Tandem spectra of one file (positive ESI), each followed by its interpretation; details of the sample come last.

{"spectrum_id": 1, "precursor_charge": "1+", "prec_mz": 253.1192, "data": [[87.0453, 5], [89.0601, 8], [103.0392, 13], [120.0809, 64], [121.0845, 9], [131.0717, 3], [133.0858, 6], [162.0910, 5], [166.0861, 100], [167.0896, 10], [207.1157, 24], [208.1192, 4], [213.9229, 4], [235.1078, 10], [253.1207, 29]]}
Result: Likely Ser-phe, NC(CO)C(=O)NC(Cc1ccccc1)C(=O)O or a close isomer (C12H16N2O4, [M+H]+). Likely class: Carboxylic acids and derivatives. (p = 0.88). It comes off at 1.0 min.
Chance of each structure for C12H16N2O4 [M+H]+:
  Ser-phe, NC(CO)C(=O)NC(Cc1ccccc1)C(=O)O (88%)
  something else (12%)
Peak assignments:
  253.1207: precursor
  235.1078: C12H15N2O3+
  166.0861: C9H12NO2+
  162.0910: C10H12NO+
  133.0858: C6H13O3+
  120.0809: C8H10N+
  103.0392: C4H7O3+
  89.0601: C4H9O2+

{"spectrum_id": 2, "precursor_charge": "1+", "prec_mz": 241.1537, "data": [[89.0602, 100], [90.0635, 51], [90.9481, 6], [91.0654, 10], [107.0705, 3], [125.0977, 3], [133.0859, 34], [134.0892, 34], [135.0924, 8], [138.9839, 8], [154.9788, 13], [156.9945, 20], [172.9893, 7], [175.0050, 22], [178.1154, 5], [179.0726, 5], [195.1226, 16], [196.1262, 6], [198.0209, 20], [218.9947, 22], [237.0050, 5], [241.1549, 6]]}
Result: Low-mass fragments fit 133.0859 C6H13O3+, 89.0602 C4H9O2+. Commonly read as 133.0859 (polyethylene glycol unit), 89.0602 (polyethylene glycol unit), though other structures fit. Formula: undetermined. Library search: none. It comes off at 1.0 min.

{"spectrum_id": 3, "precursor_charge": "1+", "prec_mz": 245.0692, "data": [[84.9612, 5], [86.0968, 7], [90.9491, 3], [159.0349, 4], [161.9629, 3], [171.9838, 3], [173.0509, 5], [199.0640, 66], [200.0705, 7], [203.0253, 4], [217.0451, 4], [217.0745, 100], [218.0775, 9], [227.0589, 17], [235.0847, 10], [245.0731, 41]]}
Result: Likely metal adduct ion. (p = 0.85). It comes off at 1.0 min.

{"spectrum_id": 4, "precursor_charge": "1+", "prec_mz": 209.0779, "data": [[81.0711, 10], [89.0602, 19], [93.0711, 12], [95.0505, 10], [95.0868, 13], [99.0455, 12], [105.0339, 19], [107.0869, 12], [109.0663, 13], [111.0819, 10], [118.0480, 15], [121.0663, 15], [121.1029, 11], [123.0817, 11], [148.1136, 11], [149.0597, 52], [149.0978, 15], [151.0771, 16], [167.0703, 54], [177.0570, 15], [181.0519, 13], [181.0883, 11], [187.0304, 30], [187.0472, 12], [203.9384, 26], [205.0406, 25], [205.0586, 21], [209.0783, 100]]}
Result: Ion formula probably C9H14NaO4+. A better scan would help confirm this. It comes off at 1.0 min.

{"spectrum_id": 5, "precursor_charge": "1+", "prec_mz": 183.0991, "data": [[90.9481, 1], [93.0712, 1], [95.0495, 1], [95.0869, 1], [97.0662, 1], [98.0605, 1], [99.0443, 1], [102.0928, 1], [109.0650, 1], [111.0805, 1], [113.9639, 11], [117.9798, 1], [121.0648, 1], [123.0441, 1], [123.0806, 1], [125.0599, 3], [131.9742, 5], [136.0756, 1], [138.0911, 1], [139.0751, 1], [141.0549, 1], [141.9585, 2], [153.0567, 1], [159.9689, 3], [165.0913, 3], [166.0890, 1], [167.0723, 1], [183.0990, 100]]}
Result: Ion formula probably C6H11N6O+. A better scan would help confirm this. It comes off at 1.0 min.

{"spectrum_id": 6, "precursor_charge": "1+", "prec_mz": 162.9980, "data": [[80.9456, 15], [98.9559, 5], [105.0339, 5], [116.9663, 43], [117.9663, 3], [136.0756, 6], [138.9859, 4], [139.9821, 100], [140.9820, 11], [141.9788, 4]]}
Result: Likely inorganic or metal-containing ion. (p = 0.80). It comes off at 1.0 min.

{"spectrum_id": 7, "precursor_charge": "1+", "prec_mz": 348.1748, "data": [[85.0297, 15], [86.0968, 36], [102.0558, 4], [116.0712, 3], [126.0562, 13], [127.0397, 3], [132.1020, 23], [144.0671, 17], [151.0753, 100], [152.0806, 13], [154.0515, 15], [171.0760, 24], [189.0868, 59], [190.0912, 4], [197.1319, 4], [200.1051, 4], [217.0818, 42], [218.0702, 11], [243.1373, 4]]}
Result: Low-mass fragments fit 171.0760 C7H11N2O3+, 132.1020 C6H14NO2+, 86.0968 C5H12N+. Commonly read as 86.0968 (leucine or isoleucine immonium), though other structures fit. Tentative formulas, best first: C16H31NO3PS+, score 0.10. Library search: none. It comes off at 1.0 min.

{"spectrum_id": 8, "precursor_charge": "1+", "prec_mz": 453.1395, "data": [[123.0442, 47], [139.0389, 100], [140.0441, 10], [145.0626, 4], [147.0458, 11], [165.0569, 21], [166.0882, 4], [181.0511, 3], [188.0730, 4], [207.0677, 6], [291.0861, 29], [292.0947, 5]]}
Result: Likely formula C21H24O11 ([M+H]+, ion C21H25O11+). A better scan would help confirm this. (p = 0.82). It comes off at 1.0 min.
Chance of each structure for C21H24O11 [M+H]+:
  Catechin-5-O-glucoside, OCC1OC(Oc2cc(O)cc3c2CC(O)C(c2ccc(O)c(O)c2)O3)C(O)C(O)C1O (16%)
  Catechin 7-O-glucopyranoside, OCC1OC(Oc2cc(O)c3c(c2)OC(c2ccc(O)c(O)c2)C(O)C3)C(O)C(O)C1O (15%)
  Catechin 3-O-glucose, OCC1OC(OC2Cc3c(O)cc(O)cc3OC2c2ccc(O)c(O)c2)C(O)C(O)C1O (6%)
  OCC1OC(CO)(OC2Cc3c(O)cc(O)cc3OC2c2ccc(O)c(O)c2)C(O)C1O (4%)
  Catechin 3'-glucoside, OCC1OC(Oc2cc(C3Oc4cc(O)cc(O)c4CC3O)ccc2O)C(O)C(O)C1O (4%)
  something else (55%)
Peak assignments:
  291.0861: C15H15O6+
  139.0389: C7H7O3+
  123.0442: C7H7O2+

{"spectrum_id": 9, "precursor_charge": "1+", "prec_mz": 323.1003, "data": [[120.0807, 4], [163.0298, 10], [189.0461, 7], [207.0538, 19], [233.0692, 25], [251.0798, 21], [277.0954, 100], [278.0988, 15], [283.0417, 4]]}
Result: Likely metal adduct ion. (p = 0.51). It comes off at 1.0 min.

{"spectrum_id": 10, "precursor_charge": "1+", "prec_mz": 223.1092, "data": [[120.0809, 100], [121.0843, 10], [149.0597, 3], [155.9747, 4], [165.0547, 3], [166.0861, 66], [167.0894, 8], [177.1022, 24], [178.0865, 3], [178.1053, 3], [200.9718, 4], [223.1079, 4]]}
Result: [M+H]+ of C11H14N2O3; a weak lead is Glycyl-phenylalanine, NCC(=O)NC(Cc1ccccc1)C(=O)O or something close to it. (p = 0.52). It comes off at 1.0 min.
Chance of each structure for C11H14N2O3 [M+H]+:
  Glycyl-phenylalanine, NCC(=O)NC(Cc1ccccc1)C(=O)O (11%)
  something else (89%)
Peak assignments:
  223.1079: precursor
  177.1022: C10H13N2O+
  166.0861: C9H12NO2+
  120.0809: C8H10N+

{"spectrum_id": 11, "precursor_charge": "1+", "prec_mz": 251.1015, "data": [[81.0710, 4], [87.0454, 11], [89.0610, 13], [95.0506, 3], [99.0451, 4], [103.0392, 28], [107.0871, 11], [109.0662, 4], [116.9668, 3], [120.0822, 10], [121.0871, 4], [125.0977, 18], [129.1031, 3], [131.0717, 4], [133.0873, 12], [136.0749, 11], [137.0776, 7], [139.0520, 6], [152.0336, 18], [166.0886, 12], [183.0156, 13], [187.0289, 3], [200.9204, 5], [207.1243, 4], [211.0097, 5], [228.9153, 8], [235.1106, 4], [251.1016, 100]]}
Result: Ion formula probably C10H16N2NaO4+. A better scan would help confirm this. It comes off at 1.1 min.

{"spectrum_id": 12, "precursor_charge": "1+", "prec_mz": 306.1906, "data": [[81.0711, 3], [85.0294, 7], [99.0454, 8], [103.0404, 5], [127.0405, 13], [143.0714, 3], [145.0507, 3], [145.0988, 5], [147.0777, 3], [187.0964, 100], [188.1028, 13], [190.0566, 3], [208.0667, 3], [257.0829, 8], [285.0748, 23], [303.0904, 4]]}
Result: Ion formula probably C14H28NO6+. The call may need more than this one scan. (p = 0.56). It comes off at 1.1 min.
Peak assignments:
  187.0964: C9H15O4+
  85.0294: C4H5O2+

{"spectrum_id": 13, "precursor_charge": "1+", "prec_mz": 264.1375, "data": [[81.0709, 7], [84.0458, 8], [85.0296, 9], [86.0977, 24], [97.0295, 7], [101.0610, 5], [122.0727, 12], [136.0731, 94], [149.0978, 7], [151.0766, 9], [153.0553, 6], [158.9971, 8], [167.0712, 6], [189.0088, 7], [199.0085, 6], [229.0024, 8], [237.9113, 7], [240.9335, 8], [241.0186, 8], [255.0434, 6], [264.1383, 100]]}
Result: Formula: undetermined. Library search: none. It comes off at 1.1 min.

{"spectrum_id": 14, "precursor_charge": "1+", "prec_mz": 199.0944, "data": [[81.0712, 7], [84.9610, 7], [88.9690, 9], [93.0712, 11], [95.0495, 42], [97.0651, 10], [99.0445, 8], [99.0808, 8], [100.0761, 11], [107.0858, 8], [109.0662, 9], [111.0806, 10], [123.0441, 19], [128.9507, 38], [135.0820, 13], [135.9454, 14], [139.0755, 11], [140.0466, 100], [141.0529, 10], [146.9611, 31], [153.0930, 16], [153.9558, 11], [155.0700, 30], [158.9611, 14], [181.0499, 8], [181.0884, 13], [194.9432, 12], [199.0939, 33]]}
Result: Ion formula C8H16NaO4+; adduct and structure open. Another ion of the same compound would help confirm this. Some main peaks are unassigned, so the spectrum may be mixed. It comes off at 1.1 min.

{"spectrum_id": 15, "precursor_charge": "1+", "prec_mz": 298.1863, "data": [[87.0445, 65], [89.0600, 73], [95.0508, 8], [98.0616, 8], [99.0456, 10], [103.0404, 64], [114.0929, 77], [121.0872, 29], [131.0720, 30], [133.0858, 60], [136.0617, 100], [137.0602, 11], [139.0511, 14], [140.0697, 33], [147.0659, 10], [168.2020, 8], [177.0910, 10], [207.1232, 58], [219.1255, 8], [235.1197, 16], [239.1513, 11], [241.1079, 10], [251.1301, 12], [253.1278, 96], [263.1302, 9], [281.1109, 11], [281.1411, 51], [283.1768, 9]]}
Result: Ion formula C12H28NO7+; adduct and structure open. A better scan would help confirm this. It comes off at 1.1 min.

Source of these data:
Listed for the study as a whole: Homo sapiens, environmental samples
Instrument: Orbitrap (Q-Exactive)
Preparation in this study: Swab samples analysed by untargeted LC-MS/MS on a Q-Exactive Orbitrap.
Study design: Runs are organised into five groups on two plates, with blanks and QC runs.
Sample metadata: material: swab
